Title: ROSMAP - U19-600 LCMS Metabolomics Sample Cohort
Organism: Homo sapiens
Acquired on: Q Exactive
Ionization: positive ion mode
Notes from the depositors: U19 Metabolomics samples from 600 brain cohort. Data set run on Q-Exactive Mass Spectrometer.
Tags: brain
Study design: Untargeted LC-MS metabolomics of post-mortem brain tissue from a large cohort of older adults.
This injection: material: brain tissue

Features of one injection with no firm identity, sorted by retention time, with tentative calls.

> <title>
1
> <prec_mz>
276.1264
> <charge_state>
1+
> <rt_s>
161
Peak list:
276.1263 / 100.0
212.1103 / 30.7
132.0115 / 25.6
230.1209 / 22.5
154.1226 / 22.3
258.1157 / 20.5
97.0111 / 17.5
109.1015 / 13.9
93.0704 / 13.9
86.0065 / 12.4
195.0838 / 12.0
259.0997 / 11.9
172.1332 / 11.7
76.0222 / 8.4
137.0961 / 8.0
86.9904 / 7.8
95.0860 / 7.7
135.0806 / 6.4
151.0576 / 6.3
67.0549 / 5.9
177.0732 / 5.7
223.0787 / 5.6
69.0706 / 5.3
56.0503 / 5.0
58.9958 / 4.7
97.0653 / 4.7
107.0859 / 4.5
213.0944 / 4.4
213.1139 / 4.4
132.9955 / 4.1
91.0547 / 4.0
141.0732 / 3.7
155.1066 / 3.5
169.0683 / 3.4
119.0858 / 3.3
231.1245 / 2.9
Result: Tentatively 2-(7-carboxyheptyl)-1,3-thiazolidine-4-carboxylic acid, O=C(O)CCCCCCCC1NC(C(=O)O)CS1 (C12H21NO4S, [M+H]+). Likely class: Carboxylic acids and derivatives. Estimated probability 0.68.
Ranked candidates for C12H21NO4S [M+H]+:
- 2-(7-carboxyheptyl)-1,3-thiazolidine-4-carboxylic acid, O=C(O)CCCCCCCC1NC(C(=O)O)CS1: 0.68
- something else: 0.32
Peak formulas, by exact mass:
- 276.1263 precursor
- 259.0997 C12H19O4S+ loss of NH3
- 258.1157 C12H20NO3S+ loss of H2O
- 230.1209 C11H20NO2S+ loss of CH2O2
- 223.0787 C12H15O2S+ loss of 2 H2O + NH3
- 213.0944 C11H17O2S+ loss of CH5NO2
- 212.1103 C11H18NOS+ loss of CH2O2 + H2O
- 195.0838 C11H15OS+ loss of CH7NO3
- 177.0732 C11H13S+ loss of CH9NO4
- 172.1332 C9H18NO2+ loss of C3H4O2S
- 169.0683 C9H13OS+ loss of C3H9NO3
- 155.1066 C9H15O2+ loss of C3H7NO2S
- 154.1226 C9H16NO+ loss of C3H6O3S
- 151.0576 C9H11S+ loss of C3H11NO4
- 141.0732 C8H13S+ loss of C4H9NO4
- 137.0961 C9H13O+ loss of C3H9NO3S
- 135.0806 C9H11O+ loss of C3H11NO3S
- 132.9955 C4H5O3S+ loss of C8H17NO
- 132.0115 C4H6NO2S+ loss of C8H16O2
- 119.0858 C9H11+ loss of C3H11NO4S
- 109.1015 C8H13+ loss of C4H9NO4S
- 107.0859 C8H11+ loss of C4H11NO4S
- 97.0653 C6H9O+ loss of C6H13NO3S
- 97.0111 C5H5S+ loss of C7H17NO4
- 95.0860 C7H11+ loss of C5H11NO4S
- 93.0704 C7H9+ loss of C5H13NO4S
- 91.0547 C7H7+ loss of C5H15NO4S
- 86.9904 C3H3OS+ loss of C9H19NO3
- 86.0065 C3H4NS+ loss of C9H18O4
- 76.0222 C2H6NS+
- 69.0706 C5H9+
- 67.0549 C5H7+
- 58.9958 C2H3S+
- 56.0503 C3H6N+

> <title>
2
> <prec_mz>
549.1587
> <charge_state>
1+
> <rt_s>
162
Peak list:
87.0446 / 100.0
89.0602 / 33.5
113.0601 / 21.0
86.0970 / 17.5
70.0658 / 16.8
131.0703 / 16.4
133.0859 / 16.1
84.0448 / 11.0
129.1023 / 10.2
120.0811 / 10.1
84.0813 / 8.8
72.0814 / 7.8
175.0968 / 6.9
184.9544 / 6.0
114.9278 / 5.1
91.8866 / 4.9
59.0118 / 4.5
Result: Fragments with one fitting formula: 133.0859 C6H13O3+, 131.0703 C6H11O3+, 129.1023 C6H13N2O+, 120.0811 C8H10N+, 113.0601 C6H9O2+, 89.0602 C4H9O2+, 87.0446 C4H7O2+, 86.0970 C5H12N+, 84.0813 C5H10N+, 84.0448 C4H6NO+, 70.0658 C4H8N+. Often a marker: 133.0859 (polyethylene glycol unit), 89.0602 (polyethylene glycol unit), 86.0970 (leucine or isoleucine immonium); isomers are possible. Candidate ion formulas, none certain: C23H29N6O6S2+, score 0.09.

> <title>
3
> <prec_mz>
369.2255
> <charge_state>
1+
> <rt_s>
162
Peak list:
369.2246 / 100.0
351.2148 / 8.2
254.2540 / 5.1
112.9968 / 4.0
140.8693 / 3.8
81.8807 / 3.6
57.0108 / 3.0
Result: Ion formula probably C18H34NaO6+. This scan alone may not settle the call.

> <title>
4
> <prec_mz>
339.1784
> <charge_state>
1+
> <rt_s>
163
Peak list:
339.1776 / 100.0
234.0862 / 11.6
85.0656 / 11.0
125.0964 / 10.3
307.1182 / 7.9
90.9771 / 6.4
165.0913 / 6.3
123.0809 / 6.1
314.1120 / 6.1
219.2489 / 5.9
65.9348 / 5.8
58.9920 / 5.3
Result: Ion formula probably C16H28NaO6+. This ion alone may not settle the call. Estimated probability 0.52.
Peak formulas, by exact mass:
- 339.1776 precursor
- 165.0913 C10H13O2+ loss of C6H15NaO4
- 125.0964 C8H13O+
- 123.0809 C8H11O+
- 85.0656 C5H9O+

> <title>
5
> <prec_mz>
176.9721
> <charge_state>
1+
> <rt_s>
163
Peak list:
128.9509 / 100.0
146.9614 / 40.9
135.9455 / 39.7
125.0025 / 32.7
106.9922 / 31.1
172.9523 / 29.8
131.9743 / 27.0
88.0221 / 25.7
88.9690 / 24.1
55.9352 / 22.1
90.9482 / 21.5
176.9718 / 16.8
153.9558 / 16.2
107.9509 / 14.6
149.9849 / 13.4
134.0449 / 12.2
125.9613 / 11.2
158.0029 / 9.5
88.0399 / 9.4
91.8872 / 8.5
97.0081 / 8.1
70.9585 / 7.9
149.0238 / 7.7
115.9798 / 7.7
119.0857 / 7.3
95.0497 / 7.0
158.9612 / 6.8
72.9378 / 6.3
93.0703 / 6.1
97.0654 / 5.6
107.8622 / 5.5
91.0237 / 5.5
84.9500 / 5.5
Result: Reads as inorganic or metal-containing ion. Estimated probability 0.80.

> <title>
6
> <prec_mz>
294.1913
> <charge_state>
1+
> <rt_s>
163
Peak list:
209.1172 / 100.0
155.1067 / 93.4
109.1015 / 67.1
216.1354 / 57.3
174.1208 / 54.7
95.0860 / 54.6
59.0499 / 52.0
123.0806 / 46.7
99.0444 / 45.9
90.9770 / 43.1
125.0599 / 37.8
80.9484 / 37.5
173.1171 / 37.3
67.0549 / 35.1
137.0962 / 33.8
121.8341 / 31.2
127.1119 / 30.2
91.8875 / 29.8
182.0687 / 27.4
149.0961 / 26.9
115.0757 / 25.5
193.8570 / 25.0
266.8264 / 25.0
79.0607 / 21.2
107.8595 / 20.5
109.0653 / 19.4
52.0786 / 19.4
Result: Ion formula probably C13H28NO6+. This scan alone may not settle the call. Estimated probability 0.77.
Peak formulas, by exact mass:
- 209.1172 C12H17O3+ loss of CH11NO3
- 173.1171 C9H17O3+ loss of C4H11NO3
- 155.1067 C9H15O2+ loss of C4H13NO4
- 149.0961 C10H13O+ loss of C3H15NO5
- 137.0962 C9H13O+ loss of C4H15NO5
- 127.1119 C8H15O+ loss of C5H13NO5
- 125.0599 C7H9O2+ loss of C6H19NO4
- 123.0806 C8H11O+ loss of C5H17NO5
- 115.0757 C6H11O2+ loss of C7H17NO4
- 109.1015 C8H13+ loss of C5H15NO6
- 109.0653 C7H9O+ loss of C6H19NO5
- 99.0444 C5H7O2+ loss of C8H21NO4
- 95.0860 C7H11+ loss of C6H17NO6
- 67.0549 C5H7+
- 59.0499 C3H7O+

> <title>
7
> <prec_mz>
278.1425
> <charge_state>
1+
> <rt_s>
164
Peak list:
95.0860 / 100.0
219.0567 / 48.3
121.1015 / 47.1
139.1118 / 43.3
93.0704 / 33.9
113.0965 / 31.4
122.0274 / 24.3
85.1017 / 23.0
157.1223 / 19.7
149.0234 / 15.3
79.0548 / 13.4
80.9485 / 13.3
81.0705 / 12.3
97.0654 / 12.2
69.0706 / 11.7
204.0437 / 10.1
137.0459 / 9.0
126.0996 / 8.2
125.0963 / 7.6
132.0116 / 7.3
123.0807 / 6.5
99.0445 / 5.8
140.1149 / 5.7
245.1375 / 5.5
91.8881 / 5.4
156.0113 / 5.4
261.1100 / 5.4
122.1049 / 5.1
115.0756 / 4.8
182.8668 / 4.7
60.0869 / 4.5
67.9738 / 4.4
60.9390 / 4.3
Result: Likely formula C12H23NO4S ([M+H]+, ion C12H24NO4S+). Estimated probability 0.72.
Ranked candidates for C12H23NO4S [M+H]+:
- S-(4-hydroxynonanal-3-yl)-cysteine, CCCCCC(O)C(CC=O)SCC(N)C(=O)O: 0.08
- CCCCCCC(O)CC(=O)NC(CS)C(=O)O (in silico): 0.03
- something else: 0.89
Peak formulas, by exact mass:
- 157.1223 C9H17O2+ loss of C3H7NO2S
- 139.1118 C9H15O+ loss of C3H9NO3S
- 132.0116 C4H6NO2S+ loss of C8H18O2
- 125.0963 C8H13O+ loss of C4H11NO3S
- 123.0807 C8H11O+ loss of C4H13NO3S
- 122.0274 C3H8NO2S+ loss of C9H16O2
- 121.1015 C9H13+ loss of C3H11NO4S
- 115.0756 C6H11O2+ loss of C6H13NO2S
- 113.0965 C7H13O+ loss of C5H11NO3S
- 99.0445 C5H7O2+ loss of C7H17NO2S
- 97.0654 C6H9O+ loss of C6H15NO3S
- 95.0860 C7H11+ loss of C5H13NO4S
- 93.0704 C7H9+ loss of C5H15NO4S
- 85.1017 C6H13+ loss of C6H11NO4S
- 81.0705 C6H9+ loss of C6H15NO4S
- 79.0548 C6H7+ loss of C6H17NO4S
- 69.0706 C5H9+

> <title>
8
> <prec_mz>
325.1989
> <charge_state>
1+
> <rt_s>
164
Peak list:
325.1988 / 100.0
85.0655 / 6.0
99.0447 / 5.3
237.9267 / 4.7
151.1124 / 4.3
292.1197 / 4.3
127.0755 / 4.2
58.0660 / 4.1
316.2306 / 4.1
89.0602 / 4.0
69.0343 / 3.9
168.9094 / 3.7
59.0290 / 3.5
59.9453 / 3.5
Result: Ion formula probably C16H30NaO5+. This ion alone may not settle the call.

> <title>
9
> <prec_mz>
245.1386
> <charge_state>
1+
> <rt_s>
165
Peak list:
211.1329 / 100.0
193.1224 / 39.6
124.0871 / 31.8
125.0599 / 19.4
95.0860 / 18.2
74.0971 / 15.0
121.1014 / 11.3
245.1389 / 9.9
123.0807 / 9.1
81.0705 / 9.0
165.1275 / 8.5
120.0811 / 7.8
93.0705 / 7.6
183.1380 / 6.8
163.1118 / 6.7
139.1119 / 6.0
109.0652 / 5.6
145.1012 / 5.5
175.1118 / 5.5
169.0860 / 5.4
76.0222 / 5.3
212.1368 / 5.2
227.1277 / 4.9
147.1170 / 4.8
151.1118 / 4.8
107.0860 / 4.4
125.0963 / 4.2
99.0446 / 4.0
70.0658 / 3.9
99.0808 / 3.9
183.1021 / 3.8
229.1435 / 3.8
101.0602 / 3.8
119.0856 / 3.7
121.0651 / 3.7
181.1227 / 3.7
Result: Likely formula C12H20O5 ([M+H]+, ion C12H21O5+).

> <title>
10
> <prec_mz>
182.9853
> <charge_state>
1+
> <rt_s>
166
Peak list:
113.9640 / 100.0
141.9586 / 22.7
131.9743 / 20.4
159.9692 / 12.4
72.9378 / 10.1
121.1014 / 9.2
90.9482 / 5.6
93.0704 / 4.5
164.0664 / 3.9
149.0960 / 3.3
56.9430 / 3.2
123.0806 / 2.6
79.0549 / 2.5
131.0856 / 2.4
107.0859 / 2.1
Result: Reads as inorganic or metal-containing ion. Estimated probability 0.80.

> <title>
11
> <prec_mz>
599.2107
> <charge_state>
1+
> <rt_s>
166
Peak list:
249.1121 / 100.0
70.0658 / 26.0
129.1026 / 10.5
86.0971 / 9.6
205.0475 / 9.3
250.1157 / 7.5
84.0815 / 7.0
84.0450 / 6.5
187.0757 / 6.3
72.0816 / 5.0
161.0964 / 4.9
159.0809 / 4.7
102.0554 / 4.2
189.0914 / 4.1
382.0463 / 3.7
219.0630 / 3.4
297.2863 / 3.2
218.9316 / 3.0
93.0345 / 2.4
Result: Fragments with one fitting formula: 129.1026 C6H13N2O+, 84.0450 C4H6NO+.

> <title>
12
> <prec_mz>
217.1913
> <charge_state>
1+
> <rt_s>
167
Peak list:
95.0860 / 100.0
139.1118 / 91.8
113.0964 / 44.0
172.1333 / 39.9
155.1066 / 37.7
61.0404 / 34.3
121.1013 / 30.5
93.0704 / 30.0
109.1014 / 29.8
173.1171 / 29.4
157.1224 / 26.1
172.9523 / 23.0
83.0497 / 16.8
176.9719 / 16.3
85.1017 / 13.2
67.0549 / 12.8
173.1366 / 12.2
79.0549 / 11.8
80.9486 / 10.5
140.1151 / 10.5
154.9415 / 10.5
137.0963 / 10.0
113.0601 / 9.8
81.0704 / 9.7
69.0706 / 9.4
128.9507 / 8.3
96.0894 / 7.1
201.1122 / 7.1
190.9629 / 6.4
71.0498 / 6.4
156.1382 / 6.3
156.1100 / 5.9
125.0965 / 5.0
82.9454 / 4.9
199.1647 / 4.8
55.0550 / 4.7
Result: Ion formula probably C11H25N2O2+. This ion alone may not settle the call. Estimated probability 0.58.
Peak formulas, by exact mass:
- 172.1333 C9H18NO2+ loss of C2H7N
- 157.1224 C9H17O2+ loss of C2H8N2
- 156.1382 C9H18NO+ loss of C2H7NO
- 139.1118 C9H15O+ loss of C2H10N2O
- 125.0965 C8H13O+ loss of C3H12N2O
- 121.1013 C9H13+ loss of C2H12N2O2
- 113.0964 C7H13O+ loss of C4H12N2O
- 113.0601 C6H9O2+ loss of C5H16N2
- 109.1014 C8H13+ loss of C3H12N2O2
- 95.0860 C7H11+ loss of C4H14N2O2
- 93.0704 C7H9+ loss of C4H16N2O2
- 85.1017 C6H13+ loss of C5H12N2O2
- 83.0497 C5H7O+ loss of C6H18N2O
- 81.0704 C6H9+ loss of C5H16N2O2
- 79.0549 C6H7+ loss of C5H18N2O2
- 71.0498 C4H7O+ loss of C7H18N2O
- 69.0706 C5H9+ loss of C6H16N2O2
- 67.0549 C5H7+ loss of C6H18N2O2
- 55.0550 C4H7+ loss of C7H18N2O2

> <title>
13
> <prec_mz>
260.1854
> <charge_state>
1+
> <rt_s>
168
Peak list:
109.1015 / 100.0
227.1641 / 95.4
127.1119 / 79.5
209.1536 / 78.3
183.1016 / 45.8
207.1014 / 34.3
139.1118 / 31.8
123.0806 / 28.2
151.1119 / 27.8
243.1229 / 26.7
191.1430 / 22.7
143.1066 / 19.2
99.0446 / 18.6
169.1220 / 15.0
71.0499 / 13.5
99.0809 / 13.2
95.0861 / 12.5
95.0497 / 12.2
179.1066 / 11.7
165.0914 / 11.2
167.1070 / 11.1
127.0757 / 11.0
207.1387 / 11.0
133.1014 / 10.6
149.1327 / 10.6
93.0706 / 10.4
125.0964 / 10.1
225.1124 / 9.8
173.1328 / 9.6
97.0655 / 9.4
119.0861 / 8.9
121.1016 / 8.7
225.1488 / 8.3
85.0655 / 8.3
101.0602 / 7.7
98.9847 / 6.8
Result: Likely formula C13H22O4 ([M+NH4]+, ion C13H26NO4+). Estimated probability 0.81.
Peak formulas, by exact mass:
- 225.1488 C13H21O3+ loss of H2O + NH3
- 207.1387 C13H19O2+ loss of 2 H2O + NH3
- 183.1016 C10H15O3+ loss of C3H11NO
- 179.1066 C11H15O2+ loss of C2H11NO2
- 169.1220 C10H17O2+ loss of C3H9NO2
- 167.1070 C10H15O2+ loss of C3H11NO2
- 165.0914 C10H13O2+ loss of C3H13NO2
- 151.1119 C10H15O+ loss of C3H11NO3
- 149.1327 C11H17+ loss of C2H9NO4
- 143.1066 C8H15O2+ loss of C5H11NO2
- 139.1118 C9H15O+ loss of C4H11NO3
- 133.1014 C10H13+ loss of C3H13NO4
- 127.1119 C8H15O+ loss of C5H11NO3
- 127.0757 C7H11O2+ loss of C6H15NO2
- 125.0964 C8H13O+ loss of C5H13NO3
- 123.0806 C8H11O+ loss of C5H15NO3
- 121.1016 C9H13+ loss of C4H13NO4
- 119.0861 C9H11+ loss of C4H15NO4
- 109.1015 C8H13+ loss of C5H13NO4
- 101.0602 C5H9O2+ loss of C8H17NO2
- 99.0809 C6H11O+ loss of C7H15NO3
- 99.0446 C5H7O2+ loss of C8H19NO2
- 97.0655 C6H9O+ loss of C7H17NO3
- 95.0861 C7H11+ loss of C6H15NO4
- 95.0497 C6H7O+ loss of C7H19NO3
- 93.0706 C7H9+ loss of C6H17NO4
- 85.0655 C5H9O+ loss of C8H17NO3
- 71.0499 C4H7O+ loss of C9H19NO3

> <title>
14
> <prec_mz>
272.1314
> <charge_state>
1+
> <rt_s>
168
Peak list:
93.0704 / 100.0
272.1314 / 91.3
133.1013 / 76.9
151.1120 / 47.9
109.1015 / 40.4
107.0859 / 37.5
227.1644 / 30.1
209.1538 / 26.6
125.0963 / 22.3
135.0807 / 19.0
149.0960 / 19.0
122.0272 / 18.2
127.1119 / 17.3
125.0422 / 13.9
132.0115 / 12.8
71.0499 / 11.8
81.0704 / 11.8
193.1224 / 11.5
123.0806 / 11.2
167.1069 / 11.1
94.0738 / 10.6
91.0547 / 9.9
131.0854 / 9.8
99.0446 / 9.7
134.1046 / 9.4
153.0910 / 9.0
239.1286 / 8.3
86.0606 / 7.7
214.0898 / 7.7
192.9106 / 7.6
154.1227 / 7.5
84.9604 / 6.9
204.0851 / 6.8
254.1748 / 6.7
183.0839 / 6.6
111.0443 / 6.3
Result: Likely formula C13H21NO3S ([M+H]+, ion C13H22NO3S+). Estimated probability 0.73.
Peak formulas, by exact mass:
- 272.1314 precursor
- 214.0898 C10H16NO2S+ loss of C3H6O
- 209.1538 C13H21O2+ loss of HNOS
- 204.0851 C12H14NS+ loss of CH8O3
- 193.1224 C12H17O2+ loss of CH5NOS
- 183.0839 C10H15OS+ loss of C3H7NO2
- 167.1069 C10H15O2+ loss of C3H7NOS
- 154.1227 C9H16NO+ loss of C4H6O2S
- 153.0910 C9H13O2+ loss of C4H9NOS
- 151.1120 C10H15O+ loss of C3H7NO2S
- 149.0960 C10H13O+ loss of C3H9NO2S
- 135.0807 C9H11O+ loss of C4H11NO2S
- 133.1013 C10H13+ loss of C3H9NO3S
- 132.0115 C4H6NO2S+ loss of C9H16O
- 131.0854 C10H11+ loss of C3H11NO3S
- 127.1119 C8H15O+ loss of C5H7NO2S
- 125.0963 C8H13O+ loss of C5H9NO2S
- 125.0422 C7H9S+ loss of C6H13NO3
- 123.0806 C8H11O+ loss of C5H11NO2S
- 122.0272 C3H8NO2S+ loss of C10H14O
- 111.0443 C6H7O2+ loss of C7H15NOS
- 109.1015 C8H13+ loss of C5H9NO3S
- 107.0859 C8H11+ loss of C5H11NO3S
- 99.0446 C5H7O2+ loss of C8H15NOS
- 93.0704 C7H9+ loss of C6H13NO3S
- 91.0547 C7H7+ loss of C6H15NO3S
- 86.0606 C4H8NO+ loss of C9H14O2S
- 81.0704 C6H9+ loss of C7H13NO3S
- 71.0499 C4H7O+

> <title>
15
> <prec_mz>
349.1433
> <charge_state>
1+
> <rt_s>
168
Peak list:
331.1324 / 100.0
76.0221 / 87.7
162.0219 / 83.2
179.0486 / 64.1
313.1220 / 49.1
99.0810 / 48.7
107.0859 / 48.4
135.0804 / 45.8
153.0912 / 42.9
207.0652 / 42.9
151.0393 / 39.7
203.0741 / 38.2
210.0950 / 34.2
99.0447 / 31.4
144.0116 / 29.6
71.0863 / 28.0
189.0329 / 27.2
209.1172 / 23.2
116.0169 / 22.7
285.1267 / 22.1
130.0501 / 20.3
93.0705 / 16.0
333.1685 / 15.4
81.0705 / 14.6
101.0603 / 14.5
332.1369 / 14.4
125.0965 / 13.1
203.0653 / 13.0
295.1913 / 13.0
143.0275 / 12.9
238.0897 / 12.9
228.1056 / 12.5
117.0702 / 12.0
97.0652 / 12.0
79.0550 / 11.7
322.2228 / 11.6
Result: Likely formula C14H24N2O6S ([M+H]+, ion C14H25N2O6S+). Likely class: Carboxylic acids and derivatives. Estimated probability 0.87.
Ranked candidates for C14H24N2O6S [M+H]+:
- CCCCCC(=O)C(CC(=O)O)SCC(N)C(=O)NCC(=O)O (in silico): 0.10
- something else: 0.90
Peak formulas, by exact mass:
- 331.1324 C14H23N2O5S+ loss of H2O
- 313.1220 C14H21N2O4S+ loss of 2 H2O
- 285.1267 C13H21N2O3S+ loss of CH2O2 + H2O
- 238.0897 C12H16NO2S+ loss of C2H9NO4
- 228.1056 C11H18NO2S+ loss of C3H7NO4
- 210.0950 C11H16NOS+ loss of C3H9NO5
- 209.1172 C12H17O3+ loss of C2H8N2O3S
- 207.0652 C11H11O4+ loss of C3H14N2O2S
- 203.0741 C9H15O3S+ loss of C5H10N2O3
- 189.0329 C6H9N2O3S+ loss of C8H16O3
- 162.0219 C5H8NO3S+ loss of C9H17NO3
- 153.0912 C9H13O2+ loss of C5H12N2O4S
- 151.0393 C8H7O3+ loss of C6H18N2O3S
- 144.0116 C5H6NO2S+
- 143.0275 C5H7N2OS+
- 135.0804 C9H11O+
- 130.0501 C5H8NO3+
- 125.0965 C8H13O+
- 117.0702 C9H9+
- 116.0169 C4H6NOS+
- 107.0859 C8H11+
- 101.0603 C5H9O2+
- 99.0810 C6H11O+
- 99.0447 C5H7O2+
- 97.0652 C6H9O+
- 93.0705 C7H9+
- 81.0705 C6H9+
- 79.0550 C6H7+
- 76.0221 C2H6NS+
- 71.0863 C5H11+

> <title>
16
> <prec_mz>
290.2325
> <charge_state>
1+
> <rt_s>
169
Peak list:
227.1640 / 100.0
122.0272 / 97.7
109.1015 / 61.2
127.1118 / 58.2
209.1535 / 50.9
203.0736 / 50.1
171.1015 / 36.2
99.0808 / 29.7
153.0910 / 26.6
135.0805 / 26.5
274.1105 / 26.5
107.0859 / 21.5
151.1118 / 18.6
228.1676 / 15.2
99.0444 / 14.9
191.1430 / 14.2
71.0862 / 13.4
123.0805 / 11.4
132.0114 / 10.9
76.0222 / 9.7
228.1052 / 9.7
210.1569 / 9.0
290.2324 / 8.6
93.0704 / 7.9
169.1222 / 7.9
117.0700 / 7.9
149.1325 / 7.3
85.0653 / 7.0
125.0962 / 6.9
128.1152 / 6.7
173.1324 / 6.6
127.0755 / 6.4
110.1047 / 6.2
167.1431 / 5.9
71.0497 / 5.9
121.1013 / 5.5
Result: Likely formula C15H28O4 ([M+NH4]+, ion C15H32NO4+). Estimated probability 0.83.
Peak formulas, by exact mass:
- 290.2324 precursor
- 227.1640 C13H23O3+ loss of C2H9NO
- 209.1535 C13H21O2+ loss of C2H11NO2
- 191.1430 C13H19O+ loss of C2H13NO3
- 173.1324 C13H17+ loss of C2H15NO4
- 153.0910 C9H13O2+ loss of C6H19NO2
- 151.1118 C10H15O+ loss of C5H17NO3
- 149.1325 C11H17+ loss of C4H15NO4
- 135.0805 C9H11O+ loss of C6H21NO3
- 127.1118 C8H15O+ loss of C7H17NO3
- 127.0755 C7H11O2+ loss of C8H21NO2
- 125.0962 C8H13O+ loss of C7H19NO3
- 123.0805 C8H11O+ loss of C7H21NO3
- 121.1013 C9H13+ loss of C6H19NO4
- 117.0700 C9H9+ loss of C6H23NO4
- 109.1015 C8H13+ loss of C7H19NO4
- 107.0859 C8H11+ loss of C7H21NO4
- 99.0808 C6H11O+ loss of C9H21NO3
- 99.0444 C5H7O2+ loss of C10H25NO2
- 93.0704 C7H9+ loss of C8H23NO4
- 85.0653 C5H9O+
- 71.0862 C5H11+
- 71.0497 C4H7O+
